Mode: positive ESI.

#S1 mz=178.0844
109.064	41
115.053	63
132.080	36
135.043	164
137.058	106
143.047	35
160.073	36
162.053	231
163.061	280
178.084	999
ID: Precursor loses H2O to 160.073, H2O + NH3 to 143.047, CH2O2 to 132.080. By mass alone: 132.080 C9H10N+, 115.053 C9H7+. No confident formula. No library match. RT 0.4 min.

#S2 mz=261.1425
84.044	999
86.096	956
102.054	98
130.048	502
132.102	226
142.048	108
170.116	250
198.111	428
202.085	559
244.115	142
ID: Likely gamma-Glutamylleucine, CC(C)CC(NC(=O)CCC(N)C(=O)O)C(=O)O or a close isomer (C11H20N2O5, [M+H]+). Likely class: Carboxylic acids and derivatives. Confidence 0.87. RT 1.0 min.
Chance of each structure for C11H20N2O5 [M+H]+: gamma-Glutamylleucine, CC(C)CC(NC(=O)CCC(N)C(=O)O)C(=O)O, p=0.46; gamma-Glu-Ile, CCC(C)C(NC(=O)CCC(N)C(=O)O)C(=O)O, p=0.05; CC(C)CC(NC(CCC(N)=O)C(=O)O)C(=O)O, p=0.04; Glu-Leu, CC(C)CC(NC(=O)C(N)CCC(=O)O)C(=O)O, p=0.03; something else, p=0.42
Peak formulas, by exact mass: 84.044 = C4H6NO+; 86.096 = C5H12N+; 102.054 = C4H8NO2+; 132.102 = C6H14NO2+; 198.111 = C10H16NO3+ loss of CH5NO2; 244.115 = C11H18NO5+ loss of NH3

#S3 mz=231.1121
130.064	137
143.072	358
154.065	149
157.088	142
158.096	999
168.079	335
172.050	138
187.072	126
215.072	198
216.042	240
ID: Tentatively Tetrahydroharman-3-carboxylic acid, CC1NC(C(=O)O)Cc2c1[nH]c1ccccc21 (C13H14N2O2, [M+H]+). This spectrum alone may not be enough to confirm it. Confidence 0.60. RT 1.9 min.
Chance of each structure for C13H14N2O2 [M+H]+: Tetrahydroharman-3-carboxylic acid, CC1NC(C(=O)O)Cc2c1[nH]c1ccccc21, p=0.60; something else, p=0.40
Peak formulas, by exact mass: 130.064 = C9H8N+; 143.072 = C10H9N+•; 157.088 = C11H11N+•; 158.096 = C11H12N+ loss of C2H3NO2; 172.050 = C11H8O2+•

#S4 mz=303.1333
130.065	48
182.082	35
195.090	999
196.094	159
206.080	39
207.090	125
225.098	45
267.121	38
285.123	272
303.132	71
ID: Tentatively Aspergillspin B, OCC(O)C(O)CC(O)c1nccc2c1[nH]c1ccccc12 (C16H18N2O4, [M+H]+). Likely class: Harmala alkaloids. Confidence 0.63. RT 2.3 min.
Chance of each structure for C16H18N2O4 [M+H]+: Aspergillspin B, OCC(O)C(O)CC(O)c1nccc2c1[nH]c1ccccc12, p=0.63; something else, p=0.37
Peak formulas, by exact mass: 130.065 = C9H8N+; 195.090 = C13H11N2+; 207.090 = C14H11N2+ loss of C2H8O4; 285.123 = C16H17N2O3+ loss of H2O; 303.132 = C16H19N2O4+ (precursor)

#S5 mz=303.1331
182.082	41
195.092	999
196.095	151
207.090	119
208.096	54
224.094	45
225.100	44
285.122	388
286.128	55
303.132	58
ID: Tentatively Aspergillspin B, OCC(O)C(O)CC(O)c1nccc2c1[nH]c1ccccc12 (C16H18N2O4, [M+H]+). Likely class: Harmala alkaloids. Confidence 0.63. RT 2.7 min.
Chance of each structure for C16H18N2O4 [M+H]+: Aspergillspin B, OCC(O)C(O)CC(O)c1nccc2c1[nH]c1ccccc12, p=0.63; something else, p=0.37
Peak formulas, by exact mass: 195.092 = C13H11N2+; 207.090 = C14H11N2+ loss of C2H8O4; 225.100 = C14H13N2O+ loss of C2H6O3; 285.122 = C16H17N2O3+ loss of H2O; 303.132 = C16H19N2O4+ (precursor)

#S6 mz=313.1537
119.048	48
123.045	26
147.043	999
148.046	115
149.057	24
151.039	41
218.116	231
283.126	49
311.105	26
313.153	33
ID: C18H21N2O3+; most likely C18H20N2O3 as [M+H]+. No structure assigned. Confidence 0.73. RT 3.1 min.
Chance of each structure for C18H20N2O3 [M+H]+: O=C(C=Cc1ccc(O)cc1)NCCCCn1ccccc1=O (in silico), p=0.14; something else, p=0.86
Peak formulas, by exact mass: 119.048 = C8H7O+; 147.043 = C9H7O2+; 151.039 = C8H7O3+; 218.116 = C13H16NO2+ loss of C5H5NO; 313.153 = C18H21N2O3+ (precursor)

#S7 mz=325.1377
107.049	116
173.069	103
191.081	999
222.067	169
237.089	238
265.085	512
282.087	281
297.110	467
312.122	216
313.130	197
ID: Likely calcium adduct ion: CaC15H27NO2S+. Confidence 0.53. RT 3.2 min.

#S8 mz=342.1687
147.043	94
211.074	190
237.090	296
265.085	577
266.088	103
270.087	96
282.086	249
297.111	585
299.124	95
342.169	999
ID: Composition C20H24NO4+; not identified further. Likely class: Aporphines. Confidence 1.00. RT 3.3 min.
Chance of each structure for C20H23NO4 [M+H]+: Magnoflorine, COc1cc2c3c(c1[O-])-c1c(ccc(OC)c1O)CC3[N+](C)(C)CC2, p=0.30; something else, p=0.70
Peak formulas, by exact mass: 147.043 = C9H7O2+; 211.074 = C14H11O2+; 237.090 = C16H13O2+; 265.085 = C17H13O3+ loss of C3H11NO; 270.087 = C16H14O4+•; 282.086 = C17H14O4+•; 297.111 = C18H17O4+ loss of C2H7N; 342.169 = C20H24NO4+ (precursor)

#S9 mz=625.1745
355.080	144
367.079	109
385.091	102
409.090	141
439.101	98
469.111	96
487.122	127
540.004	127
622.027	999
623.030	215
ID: Composition C28H33O16+; not identified further. Much of the strong signal is not assigned to this ion. RT 3.5 min.

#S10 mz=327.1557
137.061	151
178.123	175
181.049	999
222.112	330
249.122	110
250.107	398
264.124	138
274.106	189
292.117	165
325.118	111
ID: Ion formula probably C15H23N2O6+. This scan alone may not settle the call. Confidence 0.70. RT 3.7 min.
Peak formulas, by exact mass: 178.123 = C11H16NO+; 181.049 = C9H9O4+; 222.112 = C12H16NO3+; 249.122 = C13H17N2O3+ loss of C2H6O3; 250.107 = C13H16NO4+ loss of C2H7NO2; 274.106 = C15H16NO4+ loss of 2 H2O + NH3; 292.117 = C15H18NO5+ loss of H2O + NH3

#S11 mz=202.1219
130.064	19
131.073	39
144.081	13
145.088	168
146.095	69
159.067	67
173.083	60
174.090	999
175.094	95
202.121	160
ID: Tentatively 6-ethoxy-2,4-dimethylquinoline, CCOc1ccc2nc(C)cc(C)c2c1 (C13H15NO, [M+H]+). Likely class: Quinolines and derivatives. Confidence 0.53. RT 3.8 min.
Chance of each structure for C13H15NO [M+H]+: 6-ethoxy-2,4-dimethylquinoline, CCOc1ccc2nc(C)cc(C)c2c1, p=0.53; something else, p=0.47
Peak formulas, by exact mass: 145.088 = C10H11N+•; 146.095 = C10H12N+ loss of C3H4O; 174.090 = C11H12NO+ loss of C2H4; 202.121 = C13H16NO+ (precursor)

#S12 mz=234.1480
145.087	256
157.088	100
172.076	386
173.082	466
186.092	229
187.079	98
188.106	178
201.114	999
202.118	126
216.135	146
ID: Ion formula probably C14H20NO2+. This scan alone may not settle the call. Confidence 0.80. RT 4.0 min.
Peak formulas, by exact mass: 157.088 = C11H11N+•; 172.076 = C11H10NO+ loss of C3H10O; 188.106 = C12H14NO+ loss of C2H6O; 201.114 = C13H15NO+•

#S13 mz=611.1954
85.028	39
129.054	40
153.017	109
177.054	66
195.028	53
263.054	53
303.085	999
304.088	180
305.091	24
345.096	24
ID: [M+H]+ of C28H34O15; a weak lead is Hesperidin, COc1ccc(C2CC(=O)c3c(O)cc(OC4OC(COC5OC(C)C(O)C(O)C5O)C(O)C(O)C4O)cc3O2)cc1O or something close to it. Likely class: Flavonoids. Confidence 0.52. RT 4.1 min.
Chance of each structure for C28H34O15 [M+H]+: Hesperidin, COc1ccc(C2CC(=O)c3c(O)cc(OC4OC(COC5OC(C)C(O)C(O)C5O)C(O)C(O)C4O)cc3O2)cc1O, p=0.52; Neohesperidin, COc1ccc(C2CC(=O)c3c(O)cc(OC4OC(CO)C(O)C(O)C4OC4OC(C)C(O)C(O)C4O)cc3O2)cc1O, p=0.15; something else, p=0.33
Peak formulas, by exact mass: 153.017 = C7H5O4+; 177.054 = C10H9O3+; 195.028 = C9H7O5+; 263.054 = C13H11O6+; 303.085 = C16H15O6+

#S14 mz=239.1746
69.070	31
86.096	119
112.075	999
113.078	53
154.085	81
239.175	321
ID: Tentatively 1,3-di(piperidin-1-yl)propane-1,3-dione, O=C(CC(=O)N1CCCCC1)N1CCCCC1 (C13H22N2O2, [M+H]+). Confidence 0.51. RT 4.1 min.
Chance of each structure for C13H22N2O2 [M+H]+: 1,3-di(piperidin-1-yl)propane-1,3-dione, O=C(CC(=O)N1CCCCC1)N1CCCCC1, p=0.51; something else, p=0.49
Peak formulas, by exact mass: 86.096 = C5H12N+; 112.075 = C6H10NO+; 154.085 = C8H12NO2+ loss of C5H11N; 239.175 = C13H23N2O2+ (precursor)

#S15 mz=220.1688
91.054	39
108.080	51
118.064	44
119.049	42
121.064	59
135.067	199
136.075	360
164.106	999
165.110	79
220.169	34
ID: Tentatively 6-Ethoxy-2,3,4-trimethyl-1,2,3,4-tetrahydroquinoline, CCOc1ccc2c(c1)C(C)CC(C)(C)N2 (C14H21NO, [M+H]+). Likely class: Quinolines and derivatives. Confidence 0.57. RT 4.2 min.
Chance of each structure for C14H21NO [M+H]+: 6-Ethoxy-2,3,4-trimethyl-1,2,3,4-tetrahydroquinoline, CCOc1ccc2c(c1)C(C)CC(C)(C)N2, p=0.57; 8-ethoxy-2,2,4-trimethyl-3,4-dihydro-1H-quinoline, CCOc1cccc2c1NC(C)(C)CC2C, p=0.22; 7-ethoxy-2,2,4-trimethyl-3,4-dihydro-1H-quinoline, CCOc1ccc2c(c1)NC(C)(C)CC2C, p=0.05; 7-ethoxy-1,1,3-trimethyl-2,3-dihydroinden-4-amine, CCOc1ccc(N)c2c1C(C)(C)CC2C, p=0.04; something else, p=0.12
Peak formulas, by exact mass: 108.080 = C7H10N+; 118.064 = C8H8N+; 119.049 = C8H7O+; 121.064 = C8H9O+ loss of C6H13N; 135.067 = C8H9NO+•; 136.075 = C8H10NO+ loss of C6H12; 164.106 = C10H14NO+ loss of C4H8; 220.169 = C14H22NO+ (precursor)

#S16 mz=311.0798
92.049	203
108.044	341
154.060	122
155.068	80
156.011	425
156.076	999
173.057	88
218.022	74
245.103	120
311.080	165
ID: [M+H]+ of C12H14N4O4S, probably Sulfadimethoxine, COc1cc(NS(=O)(=O)c2ccc(N)cc2)nc(OC)n1. Likely class: Benzene and substituted derivatives. Confidence 0.79. RT 4.4 min.
Chance of each structure for C12H14N4O4S [M+H]+: Sulfadimethoxine, COc1cc(NS(=O)(=O)c2ccc(N)cc2)nc(OC)n1, p=0.79; sulphamoprine, COc1cc(OC)nc(NS(=O)(=O)c2ccc(N)cc2)n1, p=0.09; Sulfadoxine, COc1ncnc(NS(=O)(=O)c2ccc(N)cc2)c1OC, p=0.05; something else, p=0.07
Peak formulas, by exact mass: 92.049 = C6H6N+; 108.044 = C6H6NO+; 154.060 = C6H8N3O2+; 156.011 = C6H6NO2S+; 156.076 = C6H10N3O2+; 218.022 = C6H8N3O4S+ loss of C6H7N; 245.103 = C12H13N4O2+ loss of H2O2S; 311.080 = C12H15N4O4S+ (precursor)

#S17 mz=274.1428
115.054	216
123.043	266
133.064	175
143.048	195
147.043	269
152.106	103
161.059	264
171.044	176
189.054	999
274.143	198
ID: Tentatively O=C(C=CC=Cc1ccc(O)c(O)c1)N1CCCCC1 (C16H19NO3, [M+H]+). Confidence 0.65. RT 4.8 min.
Chance of each structure for C16H19NO3 [M+H]+: O=C(C=CC=Cc1ccc(O)c(O)c1)N1CCCCC1, p=0.65; O=C(C=CC=Cc1cccc(O)c1O)N1CCCCC1 (in silico), p=0.03; something else, p=0.32
Peak formulas, by exact mass: 115.054 = C9H7+; 123.043 = C7H7O2+; 133.064 = C9H9O+; 143.048 = C10H7O+; 147.043 = C9H7O2+; 152.106 = C9H14NO+; 161.059 = C10H9O2+; 171.044 = C11H7O2+; 189.054 = C11H9O3+ loss of C5H11N; 274.143 = C16H20NO3+ (precursor)

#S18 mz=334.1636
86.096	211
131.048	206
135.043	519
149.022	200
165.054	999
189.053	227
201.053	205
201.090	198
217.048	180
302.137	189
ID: Tentatively COC(c1ccc2c(c1)OCO2)C(O)C=CC(=O)N1CCCCC1 (C18H23NO5, [M+H]+). Likely class: Benzodioxoles. Confidence 0.53. RT 4.9 min.
Chance of each structure for C18H23NO5 [M+H]+: COC(c1ccc2c(c1)OCO2)C(O)C=CC(=O)N1CCCCC1, p=0.53; something else, p=0.47
Peak formulas, by exact mass: 86.096 = C5H12N+; 131.048 = C9H7O+; 165.054 = C9H9O3+; 189.053 = C11H9O3+; 201.053 = C12H9O3+; 201.090 = C13H13O2+; 217.048 = C12H9O4+; 302.137 = C17H20NO4+ loss of CH4O

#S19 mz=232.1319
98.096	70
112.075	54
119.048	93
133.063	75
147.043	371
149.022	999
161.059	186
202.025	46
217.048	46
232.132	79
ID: Composition C14H18NO2+; not identified further. This scan alone may not settle the call. Much of the strong signal is not assigned to this ion. RT 4.9 min.

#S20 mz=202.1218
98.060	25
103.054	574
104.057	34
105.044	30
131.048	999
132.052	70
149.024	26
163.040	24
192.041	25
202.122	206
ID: Ion formula probably C13H16NO+. This scan alone may not settle the call. Confidence 0.76. RT 5.1 min.
Peak formulas, by exact mass: 103.054 = C8H7+ loss of C5H9NO; 131.048 = C9H7O+ loss of C4H9N; 202.122 = C13H16NO+ (precursor)

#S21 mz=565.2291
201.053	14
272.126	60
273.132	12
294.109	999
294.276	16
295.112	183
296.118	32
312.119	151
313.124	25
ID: Ion formula probably C32H34N2NaO6+. Confidence 0.88. RT 5.6 min.
Peak formulas, by exact mass: 272.126 = C16H18NO3+; 294.109 = C16H17NNaO3+; 312.119 = C16H19NNaO4+

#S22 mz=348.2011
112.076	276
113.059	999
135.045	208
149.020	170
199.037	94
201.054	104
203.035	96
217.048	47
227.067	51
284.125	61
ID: Ion formula probably C16H30NO7+. Confidence 0.58. RT 5.7 min.
Peak formulas, by exact mass: 113.059 = C6H9O2+

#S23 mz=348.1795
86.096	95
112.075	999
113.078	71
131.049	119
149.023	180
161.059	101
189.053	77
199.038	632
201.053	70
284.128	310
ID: Ion formula probably C19H26NO5+. This ion alone may not settle the call. Confidence 0.69. RT 5.9 min.
Peak formulas, by exact mass: 86.096 = C5H12N+; 112.075 = C6H10NO+; 131.049 = C9H7O+; 149.023 = C8H5O3+; 161.059 = C10H9O2+; 189.053 = C11H9O3+; 201.053 = C12H9O3+; 284.128 = C17H18NO3+ loss of C2H8O2

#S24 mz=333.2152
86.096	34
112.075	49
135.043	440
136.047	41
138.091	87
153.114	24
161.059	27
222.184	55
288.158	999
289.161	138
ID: Ion formula probably C19H29N2O3+. Confidence 0.73. RT 6.0 min.
Peak formulas, by exact mass: 112.075 = C6H10NO+; 138.091 = C8H12NO+; 222.184 = C14H24NO+; 288.158 = C17H22NO3+ loss of C2H7N

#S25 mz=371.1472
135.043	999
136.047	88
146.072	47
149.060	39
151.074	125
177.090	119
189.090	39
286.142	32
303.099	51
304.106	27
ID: Tentatively Kusunokinin, COc1ccc(CC2COC(=O)C2Cc2ccc3c(c2)OCO3)cc1OC (C21H22O6, [M+H]+). Likely class: Furanoid lignans. Confidence 0.67. RT 6.0 min.
Chance of each structure for C21H22O6 [M+H]+: Kusunokinin, COc1ccc(CC2COC(=O)C2Cc2ccc3c(c2)OCO3)cc1OC, p=0.67; COc1ccc(CC2COC(=O)C2Cc2cccc3c2OCO3)cc1OC, p=0.04; something else, p=0.29
Peak formulas, by exact mass: 151.074 = C9H11O2+; 177.090 = C11H13O2+; 303.099 = C20H15O3+ loss of CH8O3

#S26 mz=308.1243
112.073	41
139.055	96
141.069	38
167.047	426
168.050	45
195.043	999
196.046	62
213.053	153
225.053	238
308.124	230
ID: Likely calcium adduct ion: CaC10H24N2O6+. Confidence 0.62. RT 6.1 min.

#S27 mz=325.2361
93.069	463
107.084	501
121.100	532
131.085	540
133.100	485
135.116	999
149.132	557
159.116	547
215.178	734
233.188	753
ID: Likely the lipid MG 16:3 (C19H32O4, [M+H]+). Confidence 0.86. RT 6.3 min.
Peak formulas, by exact mass: 93.069 = C7H9+; 107.084 = C8H11+; 121.100 = C9H13+; 131.085 = C10H11+; 133.100 = C10H13+; 135.116 = C10H15+; 149.132 = C11H17+; 159.116 = C12H15+; 215.178 = C16H23+; 233.188 = C16H25O+ loss of C3H8O3

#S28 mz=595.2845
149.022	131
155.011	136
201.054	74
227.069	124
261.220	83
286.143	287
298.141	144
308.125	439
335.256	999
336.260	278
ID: Tentatively the lipid LPI 18:3 (C27H47O12P, [M+H]+). This scan alone may not settle the call. Confidence 0.69. RT 6.3 min.
Peak formulas, by exact mass: 149.022 = C8H5O3+; 155.011 = C3H8O5P+; 201.054 = C12H9O3+; 227.069 = C14H11O3+; 261.220 = C18H29O+; 298.141 = C15H22O6+•; 308.125 = C16H20O6+•; 335.256 = C21H35O3+

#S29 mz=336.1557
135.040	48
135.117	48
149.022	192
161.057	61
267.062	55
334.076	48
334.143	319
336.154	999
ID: Composition C19H23NNaO3+; not identified further. This ion alone may not settle the call. RT 6.5 min.

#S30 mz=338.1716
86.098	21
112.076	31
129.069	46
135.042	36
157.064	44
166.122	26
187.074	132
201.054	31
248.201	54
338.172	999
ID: Ion formula probably C19H25NNaO3+. This scan alone may not settle the call. Confidence 0.73. RT 6.7 min.
Peak formulas, by exact mass: 112.076 = C6H10NO+; 129.069 = C10H9+; 157.064 = C11H9O+; 166.122 = C10H16NO+; 187.074 = C12H11O2+; 201.054 = C12H9O3+; 338.172 = C19H25NNaO3+ (precursor)

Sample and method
Source given for the study: food metagenome
Mass spectrometer: maXis
Preparation in this study: Standard ethanol extraction; C18 reversed-phase UHPLC on a Bruker maXis Impact, positive-mode LC-MS/MS.
Sample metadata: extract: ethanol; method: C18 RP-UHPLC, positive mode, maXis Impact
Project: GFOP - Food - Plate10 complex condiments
Tags: Global FoodOmics, GFOP, food, complex, condiment, metabolome
MassIVE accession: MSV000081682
